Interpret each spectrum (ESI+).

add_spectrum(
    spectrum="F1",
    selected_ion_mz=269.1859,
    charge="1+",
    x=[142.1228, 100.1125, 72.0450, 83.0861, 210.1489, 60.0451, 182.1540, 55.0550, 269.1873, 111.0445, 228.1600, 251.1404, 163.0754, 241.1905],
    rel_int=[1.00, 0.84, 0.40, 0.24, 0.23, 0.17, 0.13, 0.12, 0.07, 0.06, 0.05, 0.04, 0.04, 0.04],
    annotation=["C8H16NO+", "C6H14N+", "C3H6NO+", "C6H11+", "C12H20NO2+ (loss of C2H5NO)", "C2H6NO+", "C11H20NO+ (loss of C3H5NO2)", "C4H7+", "C14H25N2O3+ precursor", "C6H7O2+", "C12H22NO3+ (loss of C2H3N)", "", "", ""]
)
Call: Best ion formula, uncertain: C14H25N2O3+. (p = 0.75). RT = 194 s

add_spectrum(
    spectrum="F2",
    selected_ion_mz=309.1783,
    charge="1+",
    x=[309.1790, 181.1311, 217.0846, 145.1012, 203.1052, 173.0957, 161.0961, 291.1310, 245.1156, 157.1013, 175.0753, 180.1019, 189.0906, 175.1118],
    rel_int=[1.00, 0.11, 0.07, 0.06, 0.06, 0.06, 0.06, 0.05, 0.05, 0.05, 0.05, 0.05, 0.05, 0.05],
    annotation=["C14H26N2NaO4+ precursor", "C8H18N2NaO+", "", "C11H13+", "C11H16NaO2+", "C12H13O+", "C11H13O+", "", "", "C12H13+", "C11H11O2+", "C10H14NO2+", "C12H13O2+", "C12H15O+"]
)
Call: Likely formula C14H26N2O4 ([M+Na]+, ion C14H26N2NaO4+). This ion alone may not settle the call. (p = 0.76). RT = 194 s

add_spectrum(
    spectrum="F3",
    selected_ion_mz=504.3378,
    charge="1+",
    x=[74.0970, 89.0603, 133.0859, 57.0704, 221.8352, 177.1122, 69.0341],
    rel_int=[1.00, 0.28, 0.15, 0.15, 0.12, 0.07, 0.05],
    annotation=["", "C4H9O2+", "C6H13O3+", "C4H9+", "", "C8H17O4+", "C4H5O+"]
)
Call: Ion formula C22H50NO11+; adduct and structure open. This scan alone may not settle the call. (p = 0.97). RT = 201 s

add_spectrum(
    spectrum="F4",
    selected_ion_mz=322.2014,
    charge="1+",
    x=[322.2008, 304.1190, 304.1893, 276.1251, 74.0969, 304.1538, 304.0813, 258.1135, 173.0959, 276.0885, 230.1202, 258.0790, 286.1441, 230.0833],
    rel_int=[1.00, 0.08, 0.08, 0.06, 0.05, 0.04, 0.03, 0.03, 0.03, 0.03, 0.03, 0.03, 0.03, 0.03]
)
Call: Ion formula C18H28NO4+; adduct and structure open. This scan alone may not settle the call. RT = 164 s

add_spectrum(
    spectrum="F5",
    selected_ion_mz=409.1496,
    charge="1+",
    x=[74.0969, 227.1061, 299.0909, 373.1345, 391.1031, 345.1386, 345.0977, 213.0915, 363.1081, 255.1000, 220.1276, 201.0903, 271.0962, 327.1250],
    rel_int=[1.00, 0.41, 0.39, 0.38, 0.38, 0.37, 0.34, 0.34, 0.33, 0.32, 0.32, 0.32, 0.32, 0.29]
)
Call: Best ion formula, uncertain: C20H25O9+. RT = 169 s

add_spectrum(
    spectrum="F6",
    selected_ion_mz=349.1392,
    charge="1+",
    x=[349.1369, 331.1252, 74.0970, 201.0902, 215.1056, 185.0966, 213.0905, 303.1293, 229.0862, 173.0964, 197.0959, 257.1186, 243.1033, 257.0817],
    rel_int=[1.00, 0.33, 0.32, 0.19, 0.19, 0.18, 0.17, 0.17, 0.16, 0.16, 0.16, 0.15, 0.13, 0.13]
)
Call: By mass alone: 74.0970 C4H12N+. Formula: undetermined. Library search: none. RT = 158 s

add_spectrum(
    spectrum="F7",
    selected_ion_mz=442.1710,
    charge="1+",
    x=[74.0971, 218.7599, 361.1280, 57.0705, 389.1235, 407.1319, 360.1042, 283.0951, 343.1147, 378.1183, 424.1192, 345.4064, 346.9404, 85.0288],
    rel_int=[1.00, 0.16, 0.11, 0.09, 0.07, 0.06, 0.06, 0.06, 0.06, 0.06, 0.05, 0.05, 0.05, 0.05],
    annotation=["", "", "", "C4H9+", "C20H21O8+ (loss of 2 H2O + NH3)", "", "", "", "", "C18H20NO8+ (loss of C2H8O2)", "", "", "", "C4H5O2+"]
)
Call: Best ion formula, uncertain: C20H28NO10+. This ion alone may not settle the call. (p = 0.75). RT = 185 s

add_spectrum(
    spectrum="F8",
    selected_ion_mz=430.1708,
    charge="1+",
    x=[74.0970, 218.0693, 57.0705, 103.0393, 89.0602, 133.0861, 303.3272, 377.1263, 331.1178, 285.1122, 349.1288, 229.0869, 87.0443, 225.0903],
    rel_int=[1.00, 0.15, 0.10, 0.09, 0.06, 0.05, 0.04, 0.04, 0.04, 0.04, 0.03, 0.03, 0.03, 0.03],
    annotation=["", "", "C4H9+", "C4H7O3+", "C4H9O2+", "C6H13O3+", "", "", "", "", "", "", "", ""]
)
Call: Best ion formula, uncertain: C19H28NO10+. This ion alone may not settle the call. (p = 0.76). RT = 176 s

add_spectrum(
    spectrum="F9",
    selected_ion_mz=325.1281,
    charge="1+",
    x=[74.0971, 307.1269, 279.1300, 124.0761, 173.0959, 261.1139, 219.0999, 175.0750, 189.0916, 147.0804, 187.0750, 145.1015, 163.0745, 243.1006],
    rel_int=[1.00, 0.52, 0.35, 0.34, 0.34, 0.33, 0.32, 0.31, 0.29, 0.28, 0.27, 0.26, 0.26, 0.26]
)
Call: Neutral losses: CH2O2 + H2O to 261.1139. By mass alone: 145.1015 C11H13+, 124.0761 C7H10NO+, 74.0971 C4H12N+. Formula: undetermined. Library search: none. RT = 171 s

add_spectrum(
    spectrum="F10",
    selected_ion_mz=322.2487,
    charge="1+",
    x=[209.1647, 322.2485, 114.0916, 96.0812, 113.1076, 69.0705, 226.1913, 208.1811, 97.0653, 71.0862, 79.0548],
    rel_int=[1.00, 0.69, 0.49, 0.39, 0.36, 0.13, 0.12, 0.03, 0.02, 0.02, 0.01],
    annotation=["C12H21N2O+", "C18H32N3O2+ precursor", "C6H12NO+", "C6H10N+", "C6H13N2+", "C5H9+", "C12H24N3O+ (loss of C6H8O)", "", "", "", ""]
)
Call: Best ion formula, uncertain: C18H32N3O2+. (p = 0.83). RT = 184 s

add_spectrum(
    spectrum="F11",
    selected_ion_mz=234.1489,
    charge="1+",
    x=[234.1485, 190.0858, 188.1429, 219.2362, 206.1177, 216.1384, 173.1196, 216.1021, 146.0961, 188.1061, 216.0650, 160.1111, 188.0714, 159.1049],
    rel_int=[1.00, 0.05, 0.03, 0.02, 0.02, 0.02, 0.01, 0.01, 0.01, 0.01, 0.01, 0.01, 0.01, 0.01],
    annotation=["C14H20NO2+ precursor", "C11H12NO2+ (loss of C3H8)", "", "", "C12H16NO2+ (loss of C2H4)", "C14H18NO+ (loss of H2O)", "C12H15N+•", "", "C10H12N+ (loss of C4H8O2)", "", "", "", "", "C11H13N+•"]
)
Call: Ion formula C14H20NO2+; adduct and structure open. This scan alone may not settle the call. (p = 0.98). RT = 167 s

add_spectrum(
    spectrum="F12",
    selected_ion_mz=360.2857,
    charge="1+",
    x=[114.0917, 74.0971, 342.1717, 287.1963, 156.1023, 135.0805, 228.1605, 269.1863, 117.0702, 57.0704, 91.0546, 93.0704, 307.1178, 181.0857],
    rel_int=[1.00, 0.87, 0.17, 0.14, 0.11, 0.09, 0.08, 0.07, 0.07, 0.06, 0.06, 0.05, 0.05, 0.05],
    annotation=["C6H12NO+", "C4H12N+", "", "", "C8H14NO2+", "C9H11O+", "C12H22NO3+", "", "C9H9+", "C4H9+", "C7H7+", "C7H9+", "", "C10H13O3+"]
)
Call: Likely formula C18H34N2O4 ([M+NH4]+, ion C18H38N3O4+). (p = 0.84). RT = 191 s

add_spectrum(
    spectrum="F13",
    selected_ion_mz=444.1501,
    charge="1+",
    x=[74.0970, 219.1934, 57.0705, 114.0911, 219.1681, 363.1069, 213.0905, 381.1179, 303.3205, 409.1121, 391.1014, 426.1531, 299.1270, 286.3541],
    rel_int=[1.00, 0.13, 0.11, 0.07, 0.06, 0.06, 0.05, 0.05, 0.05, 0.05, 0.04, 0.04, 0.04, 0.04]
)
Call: By mass alone: 74.0970 C4H12N+, 57.0705 C4H9+. Formula: undetermined. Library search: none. RT = 151 s

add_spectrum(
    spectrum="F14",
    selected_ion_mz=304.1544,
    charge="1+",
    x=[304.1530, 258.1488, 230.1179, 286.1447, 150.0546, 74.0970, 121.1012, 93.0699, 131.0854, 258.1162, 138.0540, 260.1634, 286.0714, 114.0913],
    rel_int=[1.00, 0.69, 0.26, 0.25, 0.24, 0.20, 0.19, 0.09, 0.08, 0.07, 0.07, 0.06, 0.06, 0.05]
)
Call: Neutral losses: H2O to 286.1447, CH2O2 to 258.1488. By mass alone: 121.1012 C9H13+, 114.0913 C6H12NO+, 93.0699 C7H9+, 74.0970 C4H12N+. Formula: undetermined. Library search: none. RT = 152 s

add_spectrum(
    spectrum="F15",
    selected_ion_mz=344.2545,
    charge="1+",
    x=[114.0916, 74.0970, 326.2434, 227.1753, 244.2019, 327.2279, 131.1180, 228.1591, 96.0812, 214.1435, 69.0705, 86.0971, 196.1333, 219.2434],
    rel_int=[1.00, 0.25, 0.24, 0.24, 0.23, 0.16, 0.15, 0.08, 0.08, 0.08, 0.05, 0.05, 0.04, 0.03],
    annotation=["C6H12NO+", "C4H12N+", "", "C12H23N2O2+", "C12H26N3O2+", "C17H31N2O4+ (loss of NH3)", "C6H15N2O+", "C12H22NO3+", "C6H10N+", "C11H20NO3+", "C5H9+", "C5H12N+", "", ""]
)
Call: Likely formula C17H33N3O4 ([M+H]+, ion C17H34N3O4+). (p = 0.87). RT = 160 s

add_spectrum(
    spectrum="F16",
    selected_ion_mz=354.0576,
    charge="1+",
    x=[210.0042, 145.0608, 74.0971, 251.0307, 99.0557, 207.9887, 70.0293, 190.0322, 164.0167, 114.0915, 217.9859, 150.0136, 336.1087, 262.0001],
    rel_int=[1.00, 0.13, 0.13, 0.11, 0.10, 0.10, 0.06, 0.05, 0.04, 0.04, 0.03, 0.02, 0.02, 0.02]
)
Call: Tentative formulas, best first: C14H16N3O4S2+, score 0.82. The first would be C14H15N3O4S2 as [M+H]+. Assuming C14H16N3O4S2+: fragments: 251.0307 C11H11N2OS2+, 210.0042 C9H8NOS2+, 207.9887 C9H6NOS2+, 190.0322 C10H8NOS+, 164.0167 C8H6NOS+, 145.0608 C5H9N2O3+, 99.0557 C4H7N2O+, 70.0293 C3H4NO+. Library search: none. RT = 192 s

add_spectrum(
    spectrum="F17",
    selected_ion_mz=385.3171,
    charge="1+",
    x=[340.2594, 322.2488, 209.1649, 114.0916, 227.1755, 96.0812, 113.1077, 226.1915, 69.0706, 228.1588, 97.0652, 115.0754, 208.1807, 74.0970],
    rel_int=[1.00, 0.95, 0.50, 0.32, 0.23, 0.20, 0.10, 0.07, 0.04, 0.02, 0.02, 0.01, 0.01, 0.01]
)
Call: Neutral losses: C2H7N to 340.2594. By mass alone: 114.0916 C6H12NO+, 113.1077 C6H13N2+, 96.0812 C6H10N+. Formula: undetermined. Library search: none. RT = 184 s

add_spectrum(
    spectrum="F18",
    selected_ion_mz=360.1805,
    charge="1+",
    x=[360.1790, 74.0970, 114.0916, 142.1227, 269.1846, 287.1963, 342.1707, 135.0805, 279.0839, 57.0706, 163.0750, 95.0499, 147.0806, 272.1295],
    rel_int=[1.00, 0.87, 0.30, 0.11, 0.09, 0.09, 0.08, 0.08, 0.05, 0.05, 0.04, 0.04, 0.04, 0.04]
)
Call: Tentative formulas, best first: C20H26NO5+, score 0.93. The first would be C20H25NO5 as [M+H]+. Assuming C20H26NO5+: fragment formulas: 342.1707 C20H24NO4+, 272.1295 C16H18NO3+, 163.0750 C10H11O2+, 147.0806 C10H11O+, 142.1227 C8H16NO+, 135.0805 C9H11O+, 114.0916 C6H12NO+, 95.0499 C6H7O+, 74.0970 C4H12N+, 57.0706 C4H9+. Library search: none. RT = 191 s

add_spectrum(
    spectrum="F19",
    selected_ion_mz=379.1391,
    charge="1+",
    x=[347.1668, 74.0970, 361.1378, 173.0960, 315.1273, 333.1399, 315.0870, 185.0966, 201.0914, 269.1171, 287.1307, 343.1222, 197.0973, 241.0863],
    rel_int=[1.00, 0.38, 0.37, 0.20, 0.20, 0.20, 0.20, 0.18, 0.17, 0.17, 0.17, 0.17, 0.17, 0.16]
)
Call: By mass alone: 74.0970 C4H12N+. Formula: undetermined. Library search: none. RT = 161 s

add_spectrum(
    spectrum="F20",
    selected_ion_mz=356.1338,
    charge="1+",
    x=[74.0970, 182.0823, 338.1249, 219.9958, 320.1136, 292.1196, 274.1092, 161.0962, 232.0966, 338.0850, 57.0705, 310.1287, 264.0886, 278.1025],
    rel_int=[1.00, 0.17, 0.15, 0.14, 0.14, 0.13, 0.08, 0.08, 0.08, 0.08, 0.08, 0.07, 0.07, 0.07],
    annotation=["C4H12N+", "C9H12NO3+", "C16H20NO7+ (loss of H2O)", "", "C16H18NO6+ (loss of 2 H2O)", "C15H18NO5+ (loss of CH2O2 + H2O)", "", "C11H13O+", "C13H14NO3+", "", "C4H9+", "C15H20NO6+ (loss of CH2O2)", "", "C14H16NO5+ (loss of C2H6O3)"]
)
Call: Likely formula C16H21NO8 ([M+H]+, ion C16H22NO8+). This scan alone may not settle the call. (p = 0.80). RT = 153 s

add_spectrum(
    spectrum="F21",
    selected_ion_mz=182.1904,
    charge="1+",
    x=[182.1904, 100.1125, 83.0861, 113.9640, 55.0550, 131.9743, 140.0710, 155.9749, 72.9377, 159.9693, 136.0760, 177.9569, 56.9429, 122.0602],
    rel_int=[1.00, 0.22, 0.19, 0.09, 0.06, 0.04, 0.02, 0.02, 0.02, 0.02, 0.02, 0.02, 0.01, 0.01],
    annotation=["C12H24N+ precursor", "C6H14N+ (loss of C6H10)", "C6H11+ (loss of C6H13N)", "", "C4H7+", "", "", "", "", "", "", "", "", ""]
)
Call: Ion formula C12H24N+; adduct and structure open. This scan alone may not settle the call. (p = 0.98). RT = 192 s

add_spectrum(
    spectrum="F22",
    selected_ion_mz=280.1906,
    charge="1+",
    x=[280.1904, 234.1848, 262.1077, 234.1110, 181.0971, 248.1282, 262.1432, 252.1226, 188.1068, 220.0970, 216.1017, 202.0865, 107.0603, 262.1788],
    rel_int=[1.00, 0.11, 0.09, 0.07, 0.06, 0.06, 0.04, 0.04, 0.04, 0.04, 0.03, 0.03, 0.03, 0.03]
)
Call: Best ion formula, uncertain: C16H26NO3+. RT = 165 s

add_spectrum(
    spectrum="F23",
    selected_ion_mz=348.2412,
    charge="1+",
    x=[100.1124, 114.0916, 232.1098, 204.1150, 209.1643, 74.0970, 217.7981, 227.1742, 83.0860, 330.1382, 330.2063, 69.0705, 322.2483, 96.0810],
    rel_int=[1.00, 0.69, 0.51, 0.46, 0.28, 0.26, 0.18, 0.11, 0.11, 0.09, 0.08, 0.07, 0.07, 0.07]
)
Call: By mass alone: 114.0916 C6H12NO+, 100.1124 C6H14N+, 96.0810 C6H10N+, 83.0860 C6H11+, 74.0970 C4H12N+, 69.0705 C5H9+. Formula: undetermined. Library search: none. RT = 200 s

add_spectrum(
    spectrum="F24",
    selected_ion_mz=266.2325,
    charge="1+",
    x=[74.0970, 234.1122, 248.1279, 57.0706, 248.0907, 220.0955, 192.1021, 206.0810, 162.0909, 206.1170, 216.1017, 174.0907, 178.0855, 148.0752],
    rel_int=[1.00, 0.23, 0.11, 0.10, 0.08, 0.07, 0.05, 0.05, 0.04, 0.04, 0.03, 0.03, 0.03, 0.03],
    annotation=["", "", "", "C4H9+", "", "", "", "", "", "", "", "", "", ""]
)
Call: Best ion formula, uncertain: C13H32NO4+. This spectrum alone may not be enough to confirm it. (p = 0.82). RT = 156 s

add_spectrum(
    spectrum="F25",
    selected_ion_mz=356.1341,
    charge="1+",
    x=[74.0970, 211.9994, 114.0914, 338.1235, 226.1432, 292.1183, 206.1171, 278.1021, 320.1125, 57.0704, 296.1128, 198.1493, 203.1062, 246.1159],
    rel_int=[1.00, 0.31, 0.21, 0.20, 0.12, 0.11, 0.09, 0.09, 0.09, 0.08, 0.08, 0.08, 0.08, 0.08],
    annotation=["C4H12N+", "", "C6H12NO+", "C16H20NO7+ (loss of H2O)", "", "C15H18NO5+ (loss of CH2O2 + H2O)", "", "C14H16NO5+ (loss of C2H6O3)", "", "C4H9+", "C14H18NO6+ (loss of C2H4O2)", "", "", ""]
)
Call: Best ion formula, uncertain: C16H22NO8+. (p = 0.87). RT = 190 s

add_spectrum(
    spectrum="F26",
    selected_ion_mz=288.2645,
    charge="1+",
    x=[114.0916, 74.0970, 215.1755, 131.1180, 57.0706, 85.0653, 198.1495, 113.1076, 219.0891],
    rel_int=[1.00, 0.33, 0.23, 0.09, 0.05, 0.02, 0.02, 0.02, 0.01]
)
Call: Tentative formulas, best first: C15H34N3O2+, score 0.78. The first would be C15H33N3O2 as [M+H]+. Assuming C15H34N3O2+: peaks explained: 215.1755 C11H23N2O2+, 131.1180 C6H15N2O+, 114.0916 C6H12NO+, 74.0970 C4H12N+, 57.0706 C4H9+. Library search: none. RT = 199 s

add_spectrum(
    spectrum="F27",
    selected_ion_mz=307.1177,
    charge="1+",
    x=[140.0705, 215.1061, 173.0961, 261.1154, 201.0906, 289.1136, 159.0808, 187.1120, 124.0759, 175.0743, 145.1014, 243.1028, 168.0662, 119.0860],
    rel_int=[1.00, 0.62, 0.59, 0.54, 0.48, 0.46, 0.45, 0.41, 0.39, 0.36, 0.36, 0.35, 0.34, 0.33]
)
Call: Neutral losses: CH2O2 + H2O to 243.1028. By mass alone: 173.0961 C12H13O+, 168.0662 C8H10NO3+, 145.1014 C11H13+, 124.0759 C7H10NO+, 119.0860 C9H11+. Formula: undetermined. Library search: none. RT = 197 s

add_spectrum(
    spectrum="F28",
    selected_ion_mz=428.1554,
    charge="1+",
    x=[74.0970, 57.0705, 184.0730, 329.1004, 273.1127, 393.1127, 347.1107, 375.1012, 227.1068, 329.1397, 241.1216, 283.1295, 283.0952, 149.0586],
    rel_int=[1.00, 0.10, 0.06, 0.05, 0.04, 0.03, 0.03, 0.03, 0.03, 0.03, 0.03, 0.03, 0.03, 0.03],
    annotation=["", "C4H9+", "", "", "C16H17O4+", "", "", "", "", "", "", "", "", ""]
)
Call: Best ion formula, uncertain: C19H26NO10+. This ion alone may not settle the call. (p = 0.85). RT = 190 s

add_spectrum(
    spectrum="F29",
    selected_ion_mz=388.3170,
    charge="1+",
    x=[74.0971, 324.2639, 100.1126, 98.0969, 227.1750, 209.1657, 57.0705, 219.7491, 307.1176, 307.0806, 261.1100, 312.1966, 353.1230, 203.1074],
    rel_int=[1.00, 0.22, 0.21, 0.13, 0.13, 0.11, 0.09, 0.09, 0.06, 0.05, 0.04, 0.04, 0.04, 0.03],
    annotation=["C4H12N+", "", "C6H14N+", "C6H12N+", "", "C12H21N2O+", "C4H9+", "", "", "", "", "", "", ""]
)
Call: Best ion formula, uncertain: C20H42N3O4+. (p = 0.57). RT = 188 s

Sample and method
Source given for the study: environmental samples
MS platform: Q Exactive
Method: LC-MS/MS positive mode, Q Exactive
Setting: shipboard incubation experiment
Material: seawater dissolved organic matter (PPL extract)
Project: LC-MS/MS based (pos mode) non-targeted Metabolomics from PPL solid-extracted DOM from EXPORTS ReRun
